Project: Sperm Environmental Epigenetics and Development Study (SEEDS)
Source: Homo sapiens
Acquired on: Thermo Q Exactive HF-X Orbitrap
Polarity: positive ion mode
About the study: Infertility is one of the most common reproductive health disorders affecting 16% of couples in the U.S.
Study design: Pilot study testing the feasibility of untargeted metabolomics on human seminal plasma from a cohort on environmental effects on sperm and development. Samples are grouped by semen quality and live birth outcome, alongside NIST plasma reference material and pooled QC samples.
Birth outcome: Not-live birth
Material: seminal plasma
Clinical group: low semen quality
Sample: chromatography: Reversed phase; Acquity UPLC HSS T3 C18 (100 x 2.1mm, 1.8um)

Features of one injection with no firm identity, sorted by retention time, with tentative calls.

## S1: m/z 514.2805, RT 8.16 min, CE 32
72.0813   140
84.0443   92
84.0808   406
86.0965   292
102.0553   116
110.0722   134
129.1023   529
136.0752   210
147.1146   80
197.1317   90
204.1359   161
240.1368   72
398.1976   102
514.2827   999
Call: Ion formula probably C29H40NO7+. A better scan would help confirm this. (p = 0.76) The spectrum may be mixed.
Peaks:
m/z 514.2827 C29H40NO7+ precursor
m/z 398.1976 C23H28NO5+
m/z 240.1368 C13H20O4+•
m/z 136.0752 C8H10NO+
m/z 102.0553 C4H8NO2+
m/z 86.0965 C5H12N+
m/z 84.0808 C5H10N+
m/z 84.0443 C4H6NO+
m/z 72.0813 C4H10N+

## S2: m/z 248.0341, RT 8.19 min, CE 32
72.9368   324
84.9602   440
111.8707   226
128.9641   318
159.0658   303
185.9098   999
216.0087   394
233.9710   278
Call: Likely inorganic or metal-containing ion. (p = 0.65)

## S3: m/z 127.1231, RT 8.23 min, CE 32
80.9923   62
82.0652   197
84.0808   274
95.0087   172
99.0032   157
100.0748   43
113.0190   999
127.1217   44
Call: Ion formula probably C7H15N2+. Possibly formed in the source. Some main peaks are unassigned, so the spectrum may be mixed. The spectrum may be mixed.

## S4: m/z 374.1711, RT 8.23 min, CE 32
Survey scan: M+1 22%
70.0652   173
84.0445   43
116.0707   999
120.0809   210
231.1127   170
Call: Tentatively O=C1CCC(C(=O)NC(Cc2ccccc2)C(=O)N2CCCC2C(=O)O)N1 or a related isomer (C19H23N3O5, [M+H]+). (p = 0.62).
Peaks:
m/z 231.1127 C13H15N2O2+
m/z 120.0809 C8H10N+
m/z 116.0707 C5H10NO2+
m/z 84.0445 C4H6NO+
m/z 70.0652 C4H8N+
Ranked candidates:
O=C1CCC(C(=O)NC(Cc2ccccc2)C(=O)N2CCCC2C(=O)O)N1 as [M+H]+ 62%
Glu-Phe-Pro, NC(CCC(=O)O)C(=O)NC(Cc1ccccc1)C(=O)N1CCCC1C(=O)O as [M+H-H2O]+ 8%
none of these 30%

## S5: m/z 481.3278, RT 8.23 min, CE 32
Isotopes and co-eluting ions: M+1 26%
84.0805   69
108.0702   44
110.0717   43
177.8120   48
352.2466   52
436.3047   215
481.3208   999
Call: Fragments with one fitting formula: 110.0717 C5H8N3+, 84.0805 C5H10N+. Commonly read as 110.0717 (histidine immonium), 84.0805 (lysine or pipecolate immonium), though other structures fit.

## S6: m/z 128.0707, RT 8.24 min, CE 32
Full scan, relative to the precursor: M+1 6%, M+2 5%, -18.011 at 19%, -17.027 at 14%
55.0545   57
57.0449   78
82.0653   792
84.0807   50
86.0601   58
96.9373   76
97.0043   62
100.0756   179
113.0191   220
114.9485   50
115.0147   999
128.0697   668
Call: Composition C6H10NO2+; not identified further.

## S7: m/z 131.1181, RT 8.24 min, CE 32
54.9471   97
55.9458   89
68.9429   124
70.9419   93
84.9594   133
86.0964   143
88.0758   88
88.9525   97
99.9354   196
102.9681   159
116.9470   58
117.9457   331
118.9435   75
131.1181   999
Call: Likely inorganic or metal-containing ion. (p = 0.80) The spectrum may be mixed.

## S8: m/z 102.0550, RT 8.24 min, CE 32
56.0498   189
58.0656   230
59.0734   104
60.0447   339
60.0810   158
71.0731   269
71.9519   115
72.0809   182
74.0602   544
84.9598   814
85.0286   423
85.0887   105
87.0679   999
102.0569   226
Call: Likely formula C4H7NO2 ([M+H]+, ion C4H8NO2+). The spectrum may be mixed.

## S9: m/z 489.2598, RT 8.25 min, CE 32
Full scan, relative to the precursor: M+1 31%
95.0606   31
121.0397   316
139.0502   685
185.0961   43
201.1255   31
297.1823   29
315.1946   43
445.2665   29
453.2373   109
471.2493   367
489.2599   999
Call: Likely formula C26H36N2O7 ([M+H]+, ion C26H37N2O7+). (p = 0.90).
Peaks:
m/z 489.2599 C26H37N2O7+ precursor
m/z 471.2493 C26H35N2O6+
m/z 185.0961 C13H13O+
m/z 139.0502 C6H7N2O2+
m/z 121.0397 C6H5N2O+
m/z 95.0606 C5H7N2+

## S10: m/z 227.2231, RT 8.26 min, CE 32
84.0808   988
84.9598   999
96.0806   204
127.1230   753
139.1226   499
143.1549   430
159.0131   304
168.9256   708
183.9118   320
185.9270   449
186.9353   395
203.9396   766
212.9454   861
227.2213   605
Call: Fragments with one fitting formula: 143.1549 C8H19N2+, 127.1230 C7H15N2+, 96.0806 C6H10N+, 84.0808 C5H10N+. Commonly read as 84.0808 (lysine or pipecolate immonium), though other structures fit. The spectrum may be mixed.

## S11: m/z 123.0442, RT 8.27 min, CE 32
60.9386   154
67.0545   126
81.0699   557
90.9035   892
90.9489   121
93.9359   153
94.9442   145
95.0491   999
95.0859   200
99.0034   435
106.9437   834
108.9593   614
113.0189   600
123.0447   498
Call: Ion formula probably C7H7O2+. Possibly formed in the source. The spectrum may be mixed.

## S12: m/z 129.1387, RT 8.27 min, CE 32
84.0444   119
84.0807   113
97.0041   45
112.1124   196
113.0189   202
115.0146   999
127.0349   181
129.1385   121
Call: Composition C7H17N2+; not identified further. Possibly formed in the source. Some main peaks are unassigned, so the spectrum may be mixed. The spectrum may be mixed.

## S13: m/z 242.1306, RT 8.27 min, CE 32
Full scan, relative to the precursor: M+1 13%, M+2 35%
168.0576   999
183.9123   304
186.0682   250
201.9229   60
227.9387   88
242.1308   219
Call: [M+H]+ of C13H20ClNO, probably threo-Dihydrobupropion, CC(NC(C)(C)C)C(O)c1cccc(Cl)c1. (p = 0.81).
Peaks:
m/z 242.1308 C13H21ClNO+ precursor
m/z 186.0682 C9H13ClNO+ from *NC(C)C(O)c1cccc(Cl)c1
m/z 168.0576 C9H11ClN+
Ranked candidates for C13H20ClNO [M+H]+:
threo-Dihydrobupropion, CC(NC(C)(C)C)C(O)c1cccc(Cl)c1 81%
CC(NC(C)(C)C)C(O)c1ccccc1Cl (in silico) 3%
none of these 16%

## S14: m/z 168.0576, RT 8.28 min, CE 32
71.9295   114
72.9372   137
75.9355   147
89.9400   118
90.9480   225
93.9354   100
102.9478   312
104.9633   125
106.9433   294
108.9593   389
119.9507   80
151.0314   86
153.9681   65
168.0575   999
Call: Composition C9H11ClN+; not identified further. A better scan would help confirm this. Some main peaks are unassigned, so the spectrum may be mixed. The spectrum may be mixed.

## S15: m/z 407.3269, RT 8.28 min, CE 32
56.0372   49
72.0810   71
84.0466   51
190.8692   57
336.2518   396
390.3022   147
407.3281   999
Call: Composition C24H43N2O3+; not identified further. A better scan would help confirm this.

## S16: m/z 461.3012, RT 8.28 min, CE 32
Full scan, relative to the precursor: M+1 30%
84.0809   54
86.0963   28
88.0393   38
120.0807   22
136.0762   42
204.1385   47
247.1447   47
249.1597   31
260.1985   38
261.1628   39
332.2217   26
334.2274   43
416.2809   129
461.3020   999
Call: Ion formula probably C26H41N2O5+. (p = 0.55).
Peaks:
m/z 461.3020 C26H41N2O5+ precursor
m/z 416.2809 C25H38NO4+
m/z 332.2217 C20H30NO3+
m/z 249.1597 C14H21N2O2+
m/z 247.1447 C14H19N2O2+
m/z 204.1385 C13H18NO+
m/z 136.0762 C8H10NO+
m/z 120.0807 C8H10N+
m/z 88.0393 C3H6NO2+
m/z 86.0963 C5H12N+
m/z 84.0809 C5H10N+

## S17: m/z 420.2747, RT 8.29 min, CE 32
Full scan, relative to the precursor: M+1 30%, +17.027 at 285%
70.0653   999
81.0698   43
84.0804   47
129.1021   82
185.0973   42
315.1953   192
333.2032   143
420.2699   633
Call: Candidate ion formulas, none certain: C24H38NO5+ 0.88. Assuming C24H38NO5+: fragment formulas: 315.1953 C20H27O3+, 81.0698 C6H9+.

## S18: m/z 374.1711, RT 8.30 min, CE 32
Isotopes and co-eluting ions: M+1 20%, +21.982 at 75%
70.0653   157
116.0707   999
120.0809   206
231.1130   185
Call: Tentatively O=C1CCC(C(=O)NC(Cc2ccccc2)C(=O)N2CCCC2C(=O)O)N1 or a related isomer (C19H23N3O5, [M+H]+). (p = 0.62).
Peaks:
m/z 231.1130 C13H15N2O2+
m/z 120.0809 C8H10N+
m/z 116.0707 C5H10NO2+
m/z 70.0653 C4H8N+
Ranked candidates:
O=C1CCC(C(=O)NC(Cc2ccccc2)C(=O)N2CCCC2C(=O)O)N1 as [M+H]+ 62%
Glu-Phe-Pro, NC(CCC(=O)O)C(=O)NC(Cc1ccccc1)C(=O)N1CCCC1C(=O)O as [M+H-H2O]+ 8%
none of these 30%

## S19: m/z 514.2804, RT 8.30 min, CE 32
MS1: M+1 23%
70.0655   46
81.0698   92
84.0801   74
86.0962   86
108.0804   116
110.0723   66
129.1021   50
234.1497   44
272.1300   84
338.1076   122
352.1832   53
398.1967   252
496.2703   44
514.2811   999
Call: Composition C29H40NO7+; not identified further. A better scan would help confirm this. (p = 0.91).
Peaks:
m/z 514.2811 C29H40NO7+ precursor
m/z 496.2703 C29H38NO6+
m/z 398.1967 C23H28NO5+
m/z 352.1832 C26H24O+•
m/z 234.1497 C14H20NO2+
m/z 108.0804 C7H10N+
m/z 86.0962 C5H12N+
m/z 84.0801 C5H10N+
m/z 81.0698 C6H9+
m/z 70.0655 C4H8N+

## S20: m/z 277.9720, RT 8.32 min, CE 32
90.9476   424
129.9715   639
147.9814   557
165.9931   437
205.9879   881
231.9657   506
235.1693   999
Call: Likely inorganic or metal-containing ion. (p = 0.80)

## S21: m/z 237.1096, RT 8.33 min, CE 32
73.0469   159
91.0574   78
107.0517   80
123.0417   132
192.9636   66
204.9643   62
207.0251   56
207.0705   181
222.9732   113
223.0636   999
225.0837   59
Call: Likely siloxane background ion. (p = 0.95) The spectrum may be mixed.

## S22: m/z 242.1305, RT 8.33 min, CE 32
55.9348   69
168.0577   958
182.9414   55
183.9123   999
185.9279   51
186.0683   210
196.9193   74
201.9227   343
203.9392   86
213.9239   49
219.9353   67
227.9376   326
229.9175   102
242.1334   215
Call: [M+H]+ of C13H20ClNO, probably threo-Dihydrobupropion, CC(NC(C)(C)C)C(O)c1cccc(Cl)c1. Some main peaks are unassigned, so the spectrum may be mixed. The spectrum may be mixed.

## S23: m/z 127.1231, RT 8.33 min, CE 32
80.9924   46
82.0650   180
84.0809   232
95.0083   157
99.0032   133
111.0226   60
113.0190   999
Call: Ion formula probably C7H15N2+. Possibly formed in the source. Some main peaks are unassigned, so the spectrum may be mixed. The spectrum may be mixed.

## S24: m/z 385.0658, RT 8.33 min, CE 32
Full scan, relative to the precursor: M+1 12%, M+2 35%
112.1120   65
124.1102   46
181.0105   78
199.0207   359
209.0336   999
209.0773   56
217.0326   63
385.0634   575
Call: Mass differences fit C6H8O6 to 209.0336. Fragments with one fitting formula: 112.1120 C7H14N+.

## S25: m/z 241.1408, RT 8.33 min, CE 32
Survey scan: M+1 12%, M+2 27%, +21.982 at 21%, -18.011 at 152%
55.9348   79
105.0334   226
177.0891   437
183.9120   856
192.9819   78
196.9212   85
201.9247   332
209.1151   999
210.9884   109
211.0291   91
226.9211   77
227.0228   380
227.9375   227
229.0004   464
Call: Likely inorganic or metal-containing ion. A better scan would help confirm this. (p = 0.78)

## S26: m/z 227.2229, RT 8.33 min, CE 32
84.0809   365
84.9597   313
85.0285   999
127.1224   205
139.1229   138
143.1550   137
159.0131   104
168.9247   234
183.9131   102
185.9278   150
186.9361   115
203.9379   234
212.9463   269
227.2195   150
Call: Ion formula probably C12H27N4+. This spectrum alone may not be enough to confirm it. Some main peaks are unassigned, so the spectrum may be mixed. The spectrum may be mixed.

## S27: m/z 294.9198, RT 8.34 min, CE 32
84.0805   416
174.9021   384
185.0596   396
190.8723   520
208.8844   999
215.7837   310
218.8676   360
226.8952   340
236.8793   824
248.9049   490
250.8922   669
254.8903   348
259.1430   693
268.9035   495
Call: Likely inorganic or metal-containing ion. (p = 0.80) The spectrum may be mixed.

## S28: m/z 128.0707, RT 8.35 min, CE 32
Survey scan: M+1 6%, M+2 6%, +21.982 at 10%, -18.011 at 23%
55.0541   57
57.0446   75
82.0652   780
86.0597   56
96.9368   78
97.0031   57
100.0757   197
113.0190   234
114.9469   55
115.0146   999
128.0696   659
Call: Composition C6H10NO2+; not identified further.

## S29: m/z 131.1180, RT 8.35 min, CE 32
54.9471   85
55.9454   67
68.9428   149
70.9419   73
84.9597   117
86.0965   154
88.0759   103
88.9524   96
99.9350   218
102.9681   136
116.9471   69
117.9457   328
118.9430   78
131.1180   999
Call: Likely inorganic or metal-containing ion. (p = 0.80) The spectrum may be mixed.
